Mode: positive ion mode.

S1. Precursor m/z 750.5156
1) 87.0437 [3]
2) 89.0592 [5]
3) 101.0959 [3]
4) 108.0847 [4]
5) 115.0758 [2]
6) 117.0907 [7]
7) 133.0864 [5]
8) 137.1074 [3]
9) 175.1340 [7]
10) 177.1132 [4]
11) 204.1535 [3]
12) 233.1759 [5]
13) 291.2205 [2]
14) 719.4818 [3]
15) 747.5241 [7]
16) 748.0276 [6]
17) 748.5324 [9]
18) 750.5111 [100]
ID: Low-mass fragments fit 137.1074 C8H13N2+, 133.0864 C6H13O3+, 117.0907 C6H13O2+, 115.0758 C6H11O2+, 101.0959 C6H13O+, 89.0592 C4H9O2+, 87.0437 C4H7O2+. Commonly read as 133.0864 (polyethylene glycol unit), 89.0592 (polyethylene glycol unit), though other structures fit. Retention 7.9 min.

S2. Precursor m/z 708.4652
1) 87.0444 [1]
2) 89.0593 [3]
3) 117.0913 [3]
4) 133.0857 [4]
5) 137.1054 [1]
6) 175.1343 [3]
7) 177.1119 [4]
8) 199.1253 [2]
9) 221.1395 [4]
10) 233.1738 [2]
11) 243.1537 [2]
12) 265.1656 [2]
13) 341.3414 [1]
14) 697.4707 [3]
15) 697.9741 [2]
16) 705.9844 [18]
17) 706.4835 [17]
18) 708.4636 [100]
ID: Low-mass fragments fit 133.0857 C6H13O3+, 117.0913 C6H13O2+, 89.0593 C4H9O2+, 87.0444 C4H7O2+. Commonly read as 133.0857 (polyethylene glycol unit), 89.0593 (polyethylene glycol unit), though other structures fit. Retention 7.9 min.

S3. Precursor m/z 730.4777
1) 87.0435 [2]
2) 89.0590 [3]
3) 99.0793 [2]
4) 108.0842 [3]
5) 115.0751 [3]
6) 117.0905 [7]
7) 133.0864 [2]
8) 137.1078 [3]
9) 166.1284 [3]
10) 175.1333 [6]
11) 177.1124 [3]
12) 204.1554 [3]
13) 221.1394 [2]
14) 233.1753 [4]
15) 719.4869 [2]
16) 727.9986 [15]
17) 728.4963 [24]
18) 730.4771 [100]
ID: Low-mass fragments fit 137.1078 C8H13N2+, 133.0864 C6H13O3+, 115.0751 C6H11O2+, 89.0590 C4H9O2+, 87.0435 C4H7O2+. Retention 7.9 min.

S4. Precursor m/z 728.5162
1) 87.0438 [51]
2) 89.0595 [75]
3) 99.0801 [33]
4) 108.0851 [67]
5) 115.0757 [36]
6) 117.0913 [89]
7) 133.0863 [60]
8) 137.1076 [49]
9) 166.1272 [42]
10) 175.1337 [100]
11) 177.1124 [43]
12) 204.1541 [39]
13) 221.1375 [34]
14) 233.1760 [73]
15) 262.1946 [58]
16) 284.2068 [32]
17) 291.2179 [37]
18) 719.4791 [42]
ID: Ion formula probably C36H74NO13+. This spectrum alone may not be enough to confirm it. Retention 7.9 min.

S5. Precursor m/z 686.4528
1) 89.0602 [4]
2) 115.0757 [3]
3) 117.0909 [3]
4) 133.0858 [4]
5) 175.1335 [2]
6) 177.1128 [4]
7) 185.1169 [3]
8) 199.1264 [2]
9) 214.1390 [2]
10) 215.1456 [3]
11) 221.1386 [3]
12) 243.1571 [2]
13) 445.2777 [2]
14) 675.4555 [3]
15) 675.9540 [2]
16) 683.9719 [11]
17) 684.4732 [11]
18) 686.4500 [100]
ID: Low-mass fragments fit 133.0858 C6H13O3+, 117.0909 C6H13O2+, 115.0757 C6H11O2+, 89.0602 C4H9O2+. Commonly read as 133.0858 (polyethylene glycol unit), 89.0602 (polyethylene glycol unit), though other structures fit. Retention 7.9 min.

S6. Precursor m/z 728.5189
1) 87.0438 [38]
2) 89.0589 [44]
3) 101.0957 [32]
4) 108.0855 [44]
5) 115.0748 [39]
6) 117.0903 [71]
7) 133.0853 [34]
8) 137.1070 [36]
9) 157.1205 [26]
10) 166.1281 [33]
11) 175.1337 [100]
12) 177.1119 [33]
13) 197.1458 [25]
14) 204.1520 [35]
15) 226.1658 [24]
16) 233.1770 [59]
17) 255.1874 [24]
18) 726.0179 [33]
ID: Low-mass fragments fit 137.1070 C8H13N2+, 89.0589 C4H9O2+, 87.0438 C4H7O2+. Commonly read as 89.0589 (polyethylene glycol unit), though other structures fit. Retention 7.9 min.

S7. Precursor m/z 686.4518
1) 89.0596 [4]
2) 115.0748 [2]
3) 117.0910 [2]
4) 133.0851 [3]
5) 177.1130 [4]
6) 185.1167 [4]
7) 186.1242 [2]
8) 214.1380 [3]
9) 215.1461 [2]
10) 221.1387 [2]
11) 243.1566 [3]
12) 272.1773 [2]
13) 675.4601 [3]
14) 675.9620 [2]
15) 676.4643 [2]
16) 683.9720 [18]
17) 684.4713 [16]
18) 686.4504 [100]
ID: Low-mass fragments fit 117.0910 C6H13O2+, 89.0596 C4H9O2+. Commonly read as 89.0596 (polyethylene glycol unit), though other structures fit. Retention 7.9 min.

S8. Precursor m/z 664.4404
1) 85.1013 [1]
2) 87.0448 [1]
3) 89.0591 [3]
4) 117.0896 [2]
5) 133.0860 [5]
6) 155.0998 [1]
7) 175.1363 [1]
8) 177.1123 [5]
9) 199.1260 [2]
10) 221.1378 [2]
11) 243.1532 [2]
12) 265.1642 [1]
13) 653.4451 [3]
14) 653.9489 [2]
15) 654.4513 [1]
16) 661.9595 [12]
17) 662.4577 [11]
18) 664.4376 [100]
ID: Low-mass fragments fit 133.0860 C6H13O3+, 89.0591 C4H9O2+, 85.1013 C6H13+. Commonly read as 133.0860 (polyethylene glycol unit), 89.0591 (polyethylene glycol unit), though other structures fit. Retention 7.9 min.

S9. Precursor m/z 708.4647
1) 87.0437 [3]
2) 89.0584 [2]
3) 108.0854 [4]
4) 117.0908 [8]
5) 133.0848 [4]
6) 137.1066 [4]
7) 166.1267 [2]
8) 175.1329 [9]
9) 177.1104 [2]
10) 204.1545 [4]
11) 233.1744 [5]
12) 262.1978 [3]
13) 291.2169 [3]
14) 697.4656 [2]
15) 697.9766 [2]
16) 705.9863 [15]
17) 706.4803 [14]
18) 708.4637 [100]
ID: Low-mass fragments fit 137.1066 C8H13N2+, 117.0908 C6H13O2+, 87.0437 C4H7O2+. Retention 7.9 min.

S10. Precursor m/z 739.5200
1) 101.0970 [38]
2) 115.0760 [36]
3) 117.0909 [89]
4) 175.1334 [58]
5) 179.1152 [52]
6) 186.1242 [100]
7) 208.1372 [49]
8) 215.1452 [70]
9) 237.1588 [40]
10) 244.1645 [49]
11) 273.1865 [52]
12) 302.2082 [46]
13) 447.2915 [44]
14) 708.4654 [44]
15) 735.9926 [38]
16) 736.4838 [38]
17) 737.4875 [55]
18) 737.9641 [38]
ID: Low-mass fragments fit 117.0909 C6H13O2+. Retention 7.9 min.

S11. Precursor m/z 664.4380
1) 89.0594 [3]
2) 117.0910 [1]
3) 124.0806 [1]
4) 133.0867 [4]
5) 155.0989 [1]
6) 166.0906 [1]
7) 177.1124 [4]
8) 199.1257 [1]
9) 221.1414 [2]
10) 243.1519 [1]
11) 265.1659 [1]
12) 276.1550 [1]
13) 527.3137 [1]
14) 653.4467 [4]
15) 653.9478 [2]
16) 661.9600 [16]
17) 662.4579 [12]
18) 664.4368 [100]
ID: Low-mass fragments fit 117.0910 C6H13O2+, 89.0594 C4H9O2+. Commonly read as 89.0594 (polyethylene glycol unit), though other structures fit. Retention 8.0 min.

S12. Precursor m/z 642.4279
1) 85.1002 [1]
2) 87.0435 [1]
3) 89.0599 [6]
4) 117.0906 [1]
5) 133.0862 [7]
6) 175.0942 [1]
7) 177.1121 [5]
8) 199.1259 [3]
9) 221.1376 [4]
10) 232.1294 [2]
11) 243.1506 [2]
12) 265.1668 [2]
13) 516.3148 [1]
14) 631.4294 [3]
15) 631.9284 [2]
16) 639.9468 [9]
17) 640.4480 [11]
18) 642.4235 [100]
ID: Low-mass fragments fit 133.0862 C6H13O3+, 117.0906 C6H13O2+, 89.0599 C4H9O2+, 87.0435 C4H7O2+. Commonly read as 133.0862 (polyethylene glycol unit), 89.0599 (polyethylene glycol unit), though other structures fit. Retention 8.0 min.

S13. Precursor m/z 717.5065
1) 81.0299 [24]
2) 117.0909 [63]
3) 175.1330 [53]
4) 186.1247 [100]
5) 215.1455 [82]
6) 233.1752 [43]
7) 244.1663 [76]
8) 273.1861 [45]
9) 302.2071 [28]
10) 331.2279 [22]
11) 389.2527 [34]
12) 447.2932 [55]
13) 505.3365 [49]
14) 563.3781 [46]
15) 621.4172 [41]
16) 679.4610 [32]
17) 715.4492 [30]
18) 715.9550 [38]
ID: Low-mass fragments fit 117.0909 C6H13O2+. Retention 8.0 min.

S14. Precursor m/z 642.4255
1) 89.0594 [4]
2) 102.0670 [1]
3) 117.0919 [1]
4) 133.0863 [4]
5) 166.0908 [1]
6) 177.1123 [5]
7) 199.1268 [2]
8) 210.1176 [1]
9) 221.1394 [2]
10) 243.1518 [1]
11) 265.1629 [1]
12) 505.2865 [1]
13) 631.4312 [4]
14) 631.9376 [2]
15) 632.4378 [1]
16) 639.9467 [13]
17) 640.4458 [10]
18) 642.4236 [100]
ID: Low-mass fragments fit 133.0863 C6H13O3+, 89.0594 C4H9O2+. Commonly read as 133.0863 (polyethylene glycol unit), 89.0594 (polyethylene glycol unit), though other structures fit. Retention 8.0 min.

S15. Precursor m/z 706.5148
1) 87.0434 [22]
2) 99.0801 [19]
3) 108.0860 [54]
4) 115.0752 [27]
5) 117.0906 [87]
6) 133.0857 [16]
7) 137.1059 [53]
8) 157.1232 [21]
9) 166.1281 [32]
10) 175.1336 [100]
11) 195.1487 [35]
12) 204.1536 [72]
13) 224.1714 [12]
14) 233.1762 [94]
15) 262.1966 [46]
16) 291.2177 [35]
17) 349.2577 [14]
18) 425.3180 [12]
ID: Low-mass fragments fit 133.0857 C6H13O3+, 115.0752 C6H11O2+, 99.0801 C6H11O+, 87.0434 C4H7O2+. Commonly read as 133.0857 (polyethylene glycol unit), though other structures fit. Retention 8.0 min.
